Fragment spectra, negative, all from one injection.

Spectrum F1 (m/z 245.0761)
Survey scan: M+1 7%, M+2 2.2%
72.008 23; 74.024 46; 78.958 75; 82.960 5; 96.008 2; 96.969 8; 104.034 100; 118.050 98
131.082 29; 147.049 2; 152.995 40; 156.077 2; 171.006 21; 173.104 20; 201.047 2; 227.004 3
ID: Tentatively Ornithine, NCCCC(N)C(=O)O (C5H12N2O2, [M+CF3COO]-). Likely class: Carboxylic acids and derivatives. Another ion of the same compound would help confirm this. (p = 0.63). Elutes at 26 s. Energy setting: 40.
Fragment ions: 72.008: C2H2NO2- | 74.024: C2H4NO2- | 104.034: C3H6NO3- | 118.050: C4H8NO3- | 131.082: C5H11N2O2-

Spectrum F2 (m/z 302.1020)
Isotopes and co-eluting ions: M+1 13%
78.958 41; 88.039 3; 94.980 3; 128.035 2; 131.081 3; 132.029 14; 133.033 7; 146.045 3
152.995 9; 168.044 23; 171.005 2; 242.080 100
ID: Ion formula C9H21NO8P-; adduct and structure open. Elutes at 26 s. Energy setting: 40.

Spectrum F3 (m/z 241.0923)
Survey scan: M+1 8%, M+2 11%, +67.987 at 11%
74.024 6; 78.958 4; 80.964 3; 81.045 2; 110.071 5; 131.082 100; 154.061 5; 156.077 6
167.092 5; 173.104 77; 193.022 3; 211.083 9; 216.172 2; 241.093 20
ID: [M-H+HCOONa]- of C6H14N4O2, probably Arginine, NC(N)=NCCCC(N)C(=O)O. Another ion of the same compound would help confirm this. (p = 0.71). Elutes at 26 s. Energy setting: 40.
Fragment ions: 74.024: C2H4NO2- glycinate | 110.071: C5H8N3- | 131.082: C5H11N2O2- | 154.061: C6H8N3O2- loss of CH6NNaO2 | 156.077: C6H10N3O2- loss of CH4NNaO2 | 167.092: C7H11N4O- loss of H3NaO3 | 173.104: C6H13N4O2- loss of CHNaO2 | 241.093: C7H14N4NaO4- precursor

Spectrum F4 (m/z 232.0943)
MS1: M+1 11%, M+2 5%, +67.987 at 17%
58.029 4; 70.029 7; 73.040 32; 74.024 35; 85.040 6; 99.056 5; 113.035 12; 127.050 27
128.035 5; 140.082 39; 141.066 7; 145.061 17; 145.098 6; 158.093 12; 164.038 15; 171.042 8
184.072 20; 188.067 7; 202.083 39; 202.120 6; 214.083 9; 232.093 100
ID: [M-H]- of C8H15N3O5; a weak lead is Ser-Gln, NC(=O)CCC(NC(=O)C(N)CO)C(=O)O or something close to it. Likely class: Carboxylic acids and derivatives. (p = 0.62). Elutes at 26 s. Energy setting: 40.
Fragment ions: 58.029: C2H4NO- | 70.029: C3H4NO- | 73.040: C2H5N2O- | 74.024: C2H4NO2- | 85.040: C3H5N2O- | 99.056: C4H7N2O- | 113.035: C4H5N2O2- | 127.050: C5H7N2O2- | 128.035: C5H6NO3- | 140.082: C6H10N3O- loss of C2H4O4 | 141.066: C6H9N2O2- loss of C2H5NO3 | 145.061: C5H9N2O3- loss of C3H5NO2 | 145.098: C6H13N2O2- loss of C2HNO3 | 158.093: C6H12N3O2- loss of C2H2O3 | 184.072: C7H10N3O3- loss of CH4O2 | 188.067: C6H10N3O4- loss of C2H4O | 202.083: C7H12N3O4- loss of CH2O | 214.083: C8H12N3O4- loss of H2O | 232.093: C8H14N3O5- precursor
Possible structures for C8H15N3O5 [M-H]- (probability): 0.62 Ser-Gln, NC(=O)CCC(NC(=O)C(N)CO)C(=O)O | 0.38 not listed

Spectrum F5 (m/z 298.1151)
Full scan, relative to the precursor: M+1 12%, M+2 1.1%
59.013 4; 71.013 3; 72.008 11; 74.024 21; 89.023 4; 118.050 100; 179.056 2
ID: C10H20NO9-; most likely C9H19NO7 as [M+HCOO]-. No structure assigned. (p = 0.74). Elutes at 27 s. Energy setting: 40.
Fragment ions: 72.008: C2H2NO2- | 74.024: C2H4NO2- | 118.050: C4H8NO3-
Possible structures for C9H19NO7 [M+HCOO]- (probability): 0.16 CC(O)C(N)C(=O)OCC(O)C(O)C(O)CO (in silico) | 0.84 not listed

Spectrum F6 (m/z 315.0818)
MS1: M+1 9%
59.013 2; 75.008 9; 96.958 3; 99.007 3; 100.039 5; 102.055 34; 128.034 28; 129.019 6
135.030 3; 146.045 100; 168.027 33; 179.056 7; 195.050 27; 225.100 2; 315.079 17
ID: Tentative composition C10H16N2NaO8-. Another ion of the same compound would help confirm this. (p = 0.84). Elutes at 27 s. Energy setting: 40.
Fragment ions: 75.008: C2H3O3- | 100.039: C4H6NO2- | 102.055: C4H8NO2- | 128.034: C5H6NO3- | 129.019: C5H5O4- | 146.045: C5H8NO4- | 168.027: C5H7NNaO4- | 179.056: C6H11O6- | 195.050: C6H11O7- | 315.079: C10H16N2NaO8- precursor

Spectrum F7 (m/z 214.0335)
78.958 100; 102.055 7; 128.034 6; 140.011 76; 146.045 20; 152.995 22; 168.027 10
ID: Ion formula C6H9NNaO6-; adduct and structure open. Another ion of the same compound would help confirm this. The spectrum may be mixed. Elutes at 27 s. Energy setting: 40.

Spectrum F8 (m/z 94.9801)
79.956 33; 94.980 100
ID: Tentatively Methanesulfonic acid, CS(=O)(=O)O (CH4O3S, [M-H]-). (p = 0.60). Elutes at 27 s. Energy setting: 40.
Possible structures for CH4O3S [M-H]- (probability): 0.60 Methanesulfonic acid, CS(=O)(=O)O | 0.40 not listed

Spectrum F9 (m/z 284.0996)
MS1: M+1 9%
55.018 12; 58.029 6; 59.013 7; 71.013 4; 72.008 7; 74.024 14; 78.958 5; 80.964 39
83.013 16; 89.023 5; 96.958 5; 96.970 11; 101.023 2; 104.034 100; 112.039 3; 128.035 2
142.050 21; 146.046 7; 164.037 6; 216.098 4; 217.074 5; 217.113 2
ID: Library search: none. No formula scored well. Precursor loses C6H12O6 to 104.034. Low-mass fragments fit 142.050 C6H8NO3-, 104.034 C3H6NO3-, 74.024 C2H4NO2-, 72.008 C2H2NO2-, 59.013 C2H3O2-, 58.029 C2H4NO-, 55.018 C3H3O-. Elutes at 27 s. Energy setting: 40.

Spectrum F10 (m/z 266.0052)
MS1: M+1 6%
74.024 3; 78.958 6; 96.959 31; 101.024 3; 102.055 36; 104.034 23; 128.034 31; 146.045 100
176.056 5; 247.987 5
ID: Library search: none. Formula candidates: C7H9NO8P-, score 0.50. Low-mass fragments fit 128.034 C5H6NO3-, 104.034 C3H6NO3-, 102.055 C4H8NO2-. Elutes at 27 s. Energy setting: 40.

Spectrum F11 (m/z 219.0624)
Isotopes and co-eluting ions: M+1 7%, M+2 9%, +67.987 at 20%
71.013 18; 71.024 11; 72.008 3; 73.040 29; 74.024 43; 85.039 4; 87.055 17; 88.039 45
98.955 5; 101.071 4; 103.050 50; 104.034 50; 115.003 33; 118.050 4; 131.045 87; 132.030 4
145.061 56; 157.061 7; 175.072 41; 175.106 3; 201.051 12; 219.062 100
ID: [M-H]- of C7H12N2O6; a weak lead is H-ser-asp-oh, NC(CO)C(=O)NC(CC(=O)O)C(=O)O or something close to it. Likely class: Carboxylic acids and derivatives. (p = 0.60). Elutes at 27 s. Energy setting: 40.
Fragment ions: 71.013: C3H3O2- | 71.024: C2H3N2O- | 73.040: C2H5N2O- | 74.024: C2H4NO2- | 85.039: C3H5N2O- | 87.055: C3H7N2O- | 88.039: C3H6NO2- | 101.071: C4H9N2O- | 103.050: C3H7N2O2- | 104.034: C3H6NO3- | 115.003: C4H3O4- | 118.050: C4H8NO3- | 131.045: C4H7N2O3- loss of C3H4O3 | 132.030: C4H6NO4- loss of C3H5NO2 | 145.061: C5H9N2O3- loss of C2H2O3 | 157.061: C6H9N2O3- loss of CH2O3 | 175.072: C6H11N2O4- loss of CO2 | 201.051: C7H9N2O5- loss of H2O | 219.062: C7H11N2O6- precursor
Possible structures for C7H12N2O6 [M-H]- (probability): 0.60 H-ser-asp-oh, NC(CO)C(=O)NC(CC(=O)O)C(=O)O | 0.40 not listed

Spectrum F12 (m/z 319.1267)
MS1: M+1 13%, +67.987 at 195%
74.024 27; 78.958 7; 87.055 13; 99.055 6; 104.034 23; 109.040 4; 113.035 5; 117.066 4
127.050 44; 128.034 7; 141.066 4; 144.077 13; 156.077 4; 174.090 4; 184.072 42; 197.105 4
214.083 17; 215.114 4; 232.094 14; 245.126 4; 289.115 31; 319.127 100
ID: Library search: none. No formula scored well. Precursor loses CH2O to 289.115. Low-mass fragments fit 128.034 C5H6NO3-, 104.034 C3H6NO3-, 99.055 C4H7N2O-, 87.055 C3H7N2O-, 74.024 C2H4NO2-. Elutes at 27 s. Energy setting: 40.

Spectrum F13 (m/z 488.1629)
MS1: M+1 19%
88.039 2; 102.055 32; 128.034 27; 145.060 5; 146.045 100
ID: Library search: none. No formula scored well. Low-mass fragments fit 128.034 C5H6NO3-, 102.055 C4H8NO2-. Elutes at 28 s. Energy setting: 40.

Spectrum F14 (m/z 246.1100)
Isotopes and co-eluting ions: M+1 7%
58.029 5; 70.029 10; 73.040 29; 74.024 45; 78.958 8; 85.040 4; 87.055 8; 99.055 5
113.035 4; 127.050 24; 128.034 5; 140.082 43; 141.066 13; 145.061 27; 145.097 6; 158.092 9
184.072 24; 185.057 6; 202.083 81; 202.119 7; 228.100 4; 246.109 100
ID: Ion formula C9H16N3O5-; adduct and structure open. Likely class: Carboxylic acids and derivatives. (p = 1.00). Elutes at 28 s. Energy setting: 40.
Fragment ions: 58.029: C2H4NO- | 70.029: C3H4NO- | 73.040: C2H5N2O- | 74.024: C2H4NO2- | 85.040: C3H5N2O- | 87.055: C3H7N2O- | 99.055: C4H7N2O- | 113.035: C4H5N2O2- | 127.050: C5H7N2O2- | 128.034: C5H6NO3- | 140.082: C6H10N3O- | 141.066: C6H9N2O2- | 145.061: C5H9N2O3- | 145.097: C6H13N2O2- | 158.092: C6H12N3O2- loss of C3H4O3 | 185.057: C7H9N2O4- loss of C2H7NO | 202.119: C8H16N3O3- loss of CO2 | 246.109: C9H16N3O5- precursor

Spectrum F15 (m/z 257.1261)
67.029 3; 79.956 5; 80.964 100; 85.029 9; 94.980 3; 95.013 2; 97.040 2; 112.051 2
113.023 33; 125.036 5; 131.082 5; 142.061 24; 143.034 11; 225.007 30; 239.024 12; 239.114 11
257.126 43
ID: Ion formula C10H17N4O4-; adduct and structure open. Another ion of the same compound would help confirm this. The spectrum may be mixed. Elutes at 28 s. Energy setting: 40.

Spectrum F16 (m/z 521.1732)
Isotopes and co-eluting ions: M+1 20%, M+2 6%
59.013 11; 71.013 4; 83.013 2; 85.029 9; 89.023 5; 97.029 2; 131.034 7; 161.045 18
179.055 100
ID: Tentative composition C18H33O17-. (p = 0.67). Elutes at 28 s. Energy setting: 40.
Fragment ions: 59.013: C2H3O2- | 85.029: C4H5O2- | 89.023: C3H5O3- | 131.034: C5H7O4- | 161.045: C6H9O5- | 179.055: C6H11O6-

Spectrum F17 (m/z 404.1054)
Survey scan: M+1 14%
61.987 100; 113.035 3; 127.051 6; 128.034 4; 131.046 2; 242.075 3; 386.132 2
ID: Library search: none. No formula scored well. Elutes at 28 s. Energy setting: 40.

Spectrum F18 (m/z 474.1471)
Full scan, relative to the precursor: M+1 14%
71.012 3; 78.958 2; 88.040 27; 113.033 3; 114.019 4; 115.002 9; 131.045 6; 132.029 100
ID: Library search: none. No formula scored well. Low-mass fragments fit 115.002 C4H3O4-, 88.040 C3H6NO2-. Elutes at 28 s. Energy setting: 40.

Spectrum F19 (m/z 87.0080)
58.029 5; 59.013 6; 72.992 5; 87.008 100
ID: Tentative composition C3H3O3-. Possibly formed in the source. (p = 0.74). Elutes at 28 s. Energy setting: 40.
Fragment ions: 59.013: C2H3O2- loss of CO | 72.992: C2HO3- loss of CH2 | 87.008: C3H3O3- precursor

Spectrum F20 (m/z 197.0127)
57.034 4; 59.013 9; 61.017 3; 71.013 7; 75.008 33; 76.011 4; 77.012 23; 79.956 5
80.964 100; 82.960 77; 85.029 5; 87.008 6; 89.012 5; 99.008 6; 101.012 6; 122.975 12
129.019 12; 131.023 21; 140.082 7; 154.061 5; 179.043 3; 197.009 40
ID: Tentative composition C5H9O6S-. Another ion of the same compound would help confirm this. (p = 0.76) The spectrum may be mixed. Elutes at 28 s. Energy setting: 40.
Fragment ions: 59.013: C2H3O2- | 71.013: C3H3O2- | 75.008: C2H3O3- | 80.964: HO3S- | 85.029: C4H5O2- | 87.008: C3H3O3- | 99.008: C4H3O3- loss of CH6O3S | 122.975: C2H3O4S- loss of C3H6O2 | 129.019: C5H5O4- loss of H4O2S | 197.009: C5H9O6S- precursor

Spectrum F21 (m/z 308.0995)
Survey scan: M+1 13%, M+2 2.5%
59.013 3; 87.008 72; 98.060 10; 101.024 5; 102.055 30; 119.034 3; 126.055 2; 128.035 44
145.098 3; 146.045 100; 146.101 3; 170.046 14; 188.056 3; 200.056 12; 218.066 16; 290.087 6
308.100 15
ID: Tentatively N-acetylneuraminate, CC(=O)NC1C(O)CC(O)(C(=O)O)OC1C(O)C(O)CO (C11H19NO9, [M-H]-). Likely class: Organooxygen compounds. (p = 0.51). Elutes at 28 s. Energy setting: 40.
Fragment ions: 87.008: C3H3O3- | 98.060: C5H8NO- | 101.024: C4H5O3- | 102.055: C4H8NO2- | 128.035: C5H6NO3- | 146.045: C5H8NO4- | 170.046: C7H8NO4- | 200.056: C8H10NO5- | 218.066: C8H12NO6- loss of C3H6O3 | 290.087: C11H16NO8- loss of H2O
Possible structures for C11H19NO9 [M-H]- (probability): 0.51 N-acetylneuraminate, CC(=O)NC1C(O)CC(O)(C(=O)O)OC1C(O)C(O)CO | 0.15 Aceneuramic acid, CC(=O)NC(C(O)CC(=O)C(=O)O)C(O)C(O)C(O)CO | 0.09 3-acetyl-5-amino-4,6,7,8,9-pentahydroxy-2-oxononanoic acid, CC(=O)C(C(=O)C(=O)O)C(O)C(N)C(O)C(O)C(O)CO | 0.06 NC(CCC(=O)O)C(=O)OC(C=O)C(O)C(O)C(O)CO | 0.19 not listed

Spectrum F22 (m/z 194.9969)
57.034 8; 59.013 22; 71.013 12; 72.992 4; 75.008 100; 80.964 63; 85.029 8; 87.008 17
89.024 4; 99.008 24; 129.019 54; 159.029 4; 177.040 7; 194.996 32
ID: C5H7O6S-; most likely C5H8O6S as [M-H]-. No structure assigned. (p = 0.86) The spectrum may be mixed. Elutes at 29 s. Energy setting: 40.
Fragment ions: 57.034: C3H5O- | 59.013: C2H3O2- | 71.013: C3H3O2- | 72.992: C2HO3- | 75.008: C2H3O3- | 80.964: HO3S- | 85.029: C4H5O2- | 87.008: C3H3O3- | 89.024: C3H5O3- | 99.008: C4H3O3- loss of CH4O3S | 129.019: C5H5O4- loss of H2O2S | 194.996: C5H7O6S- precursor
